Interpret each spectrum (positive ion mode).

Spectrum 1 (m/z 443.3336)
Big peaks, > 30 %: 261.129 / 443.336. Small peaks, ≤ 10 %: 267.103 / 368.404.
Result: Tentative composition C23H48NaO6+. Class: Organooxygen compounds. Estimated probability 0.68. Observed at 8.5 min.
Fragment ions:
261.129 = C10H22NaO6+
443.336 = C23H48NaO6+ precursor
Possible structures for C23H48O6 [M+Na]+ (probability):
2-[2-[2-[2-(2-tridecoxyethoxy)ethoxy]ethoxy]ethoxy]ethanol, CCCCCCCCCCCCCOCCOCCOCCOCCOCCO: 28%
something else: 72%

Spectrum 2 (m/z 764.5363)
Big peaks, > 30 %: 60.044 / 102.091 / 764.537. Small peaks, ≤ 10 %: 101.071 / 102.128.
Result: By mass alone: 102.128 C6H16N+, 101.071 C4H9N2O+, 60.044 C2H6NO+. No formula scored well. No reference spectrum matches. Observed at 8.7 min.

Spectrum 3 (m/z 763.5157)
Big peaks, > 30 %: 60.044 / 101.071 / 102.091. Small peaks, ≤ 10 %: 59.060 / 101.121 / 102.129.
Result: By mass alone: 101.071 C4H9N2O+, 60.044 C2H6NO+, 59.060 C2H7N2+. No formula scored well. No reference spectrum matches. Observed at 8.6 min.

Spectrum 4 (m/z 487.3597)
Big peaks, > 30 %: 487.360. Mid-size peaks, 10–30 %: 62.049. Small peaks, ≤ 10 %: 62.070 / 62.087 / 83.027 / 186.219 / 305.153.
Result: Tentative composition C25H52NaO7+. A better scan would help confirm this. Observed at 8.6 min.

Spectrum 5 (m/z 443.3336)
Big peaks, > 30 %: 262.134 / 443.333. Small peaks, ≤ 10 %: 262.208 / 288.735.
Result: Tentative composition C23H48NaO6+. A better scan would help confirm this. Observed at 8.4 min.

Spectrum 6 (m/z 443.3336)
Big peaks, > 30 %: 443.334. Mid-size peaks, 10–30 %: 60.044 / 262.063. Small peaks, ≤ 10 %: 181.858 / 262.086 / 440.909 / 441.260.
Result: Tentative composition C23H48NaO6+. A better scan would help confirm this. Observed at 8.4 min.

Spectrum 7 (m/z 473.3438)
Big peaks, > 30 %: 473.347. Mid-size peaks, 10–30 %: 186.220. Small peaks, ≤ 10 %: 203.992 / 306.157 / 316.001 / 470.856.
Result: Tentative composition C24H50NaO7+. A better scan would help confirm this. Observed at 8.4 min.

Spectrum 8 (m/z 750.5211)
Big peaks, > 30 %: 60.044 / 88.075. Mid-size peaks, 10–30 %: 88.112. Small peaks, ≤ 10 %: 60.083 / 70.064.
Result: By mass alone: 88.112 C5H14N+, 88.075 C4H10NO+, 60.044 C2H6NO+. No formula scored well. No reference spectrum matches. Observed at 8.7 min.

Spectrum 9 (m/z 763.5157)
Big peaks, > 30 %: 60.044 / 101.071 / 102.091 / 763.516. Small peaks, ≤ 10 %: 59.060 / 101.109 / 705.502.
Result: By mass alone: 101.071 C4H9N2O+, 60.044 C2H6NO+, 59.060 C2H7N2+. No formula scored well. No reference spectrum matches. Observed at 8.7 min.

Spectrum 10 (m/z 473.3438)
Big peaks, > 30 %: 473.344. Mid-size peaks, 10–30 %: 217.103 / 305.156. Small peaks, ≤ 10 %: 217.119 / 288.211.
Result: Tentatively Hexaethylene glycol monododecyl ether, CCCCCCCCCCCCOCCOCCOCCOCCOCCOCCO or a related isomer (C24H50O7, [M+Na]+). Class: Organooxygen compounds. Estimated probability 0.56. Observed at 8.5 min.
Fragment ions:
217.103 = C8H18NaO5+
305.156 = C12H26NaO7+
473.344 = C24H50NaO7+ precursor
Possible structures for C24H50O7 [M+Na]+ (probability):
Hexaethylene glycol monododecyl ether, CCCCCCCCCCCCOCCOCCOCCOCCOCCOCCO: 56%
CC(C)CC(C)CC(OCCOCCOCCOCCOCCOCCO)C(C)(C)C: 6%
something else: 38%

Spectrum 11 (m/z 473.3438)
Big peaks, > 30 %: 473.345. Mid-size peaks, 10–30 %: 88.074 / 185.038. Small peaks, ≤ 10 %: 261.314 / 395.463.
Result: Tentative composition C24H50NaO7+. A better scan would help confirm this. Observed at 8.3 min.

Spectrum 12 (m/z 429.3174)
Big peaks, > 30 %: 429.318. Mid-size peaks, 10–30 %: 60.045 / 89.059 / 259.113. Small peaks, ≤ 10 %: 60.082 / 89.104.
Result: Tentative composition C22H46NaO6+. A better scan would help confirm this. Estimated probability 0.77. Observed at 8.3 min.
Fragment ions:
259.113 = C10H20NaO6+
429.318 = C22H46NaO6+ precursor

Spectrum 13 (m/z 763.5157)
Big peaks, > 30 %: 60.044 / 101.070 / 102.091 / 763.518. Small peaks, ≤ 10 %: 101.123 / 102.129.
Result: By mass alone: 101.070 C4H9N2O+, 60.044 C2H6NO+. No formula scored well. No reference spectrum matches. Observed at 8.6 min.

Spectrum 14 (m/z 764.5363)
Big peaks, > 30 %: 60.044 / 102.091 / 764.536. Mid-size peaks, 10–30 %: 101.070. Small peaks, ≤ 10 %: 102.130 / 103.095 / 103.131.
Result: By mass alone: 101.070 C4H9N2O+, 60.044 C2H6NO+. No formula scored well. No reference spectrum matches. Observed at 8.6 min.

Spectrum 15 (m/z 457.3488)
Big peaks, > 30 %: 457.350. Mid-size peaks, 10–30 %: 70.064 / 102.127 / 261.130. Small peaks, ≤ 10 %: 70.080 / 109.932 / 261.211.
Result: By mass alone: 102.127 C6H16N+, 70.064 C4H8N+. Commonly read as 70.064 (proline immonium), though other structures fit. No formula scored well. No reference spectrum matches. Observed at 8.5 min.

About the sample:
Organism or sample type: Thapsia garganica
Preparation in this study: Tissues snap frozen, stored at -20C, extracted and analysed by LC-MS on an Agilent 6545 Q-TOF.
Study: Thapsia Chemical Defense
Repository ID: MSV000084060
